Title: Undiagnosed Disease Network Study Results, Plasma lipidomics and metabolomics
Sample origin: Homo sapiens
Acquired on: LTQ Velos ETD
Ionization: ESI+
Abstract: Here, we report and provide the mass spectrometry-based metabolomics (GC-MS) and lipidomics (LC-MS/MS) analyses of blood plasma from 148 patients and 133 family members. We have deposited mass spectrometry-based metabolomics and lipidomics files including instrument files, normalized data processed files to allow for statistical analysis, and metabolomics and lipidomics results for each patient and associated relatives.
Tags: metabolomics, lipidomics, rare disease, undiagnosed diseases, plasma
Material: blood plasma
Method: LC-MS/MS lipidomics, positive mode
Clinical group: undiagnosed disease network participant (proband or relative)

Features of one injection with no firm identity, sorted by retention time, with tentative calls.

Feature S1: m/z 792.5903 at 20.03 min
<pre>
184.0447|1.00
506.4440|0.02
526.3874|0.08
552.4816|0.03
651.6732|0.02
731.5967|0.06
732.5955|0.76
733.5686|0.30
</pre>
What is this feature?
Ion formula probably C46H83NO7P+.

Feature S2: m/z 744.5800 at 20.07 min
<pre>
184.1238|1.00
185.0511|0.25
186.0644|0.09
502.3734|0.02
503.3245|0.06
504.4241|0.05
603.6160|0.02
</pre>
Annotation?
Ion formula probably C42H81NO7P+. What was isolated is the M+2 isotope of that ion.

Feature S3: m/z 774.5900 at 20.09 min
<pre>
184.0612|1.00 C8H10NO4+
185.0325|0.22 C7H7NO5+•
186.0637|0.07
385.2866|0.15
390.2802|0.49 C27H36NO+
650.6225|0.03
745.2681|0.04
756.6246|0.10
</pre>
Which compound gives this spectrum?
Ion formula probably C46H80NO8+.
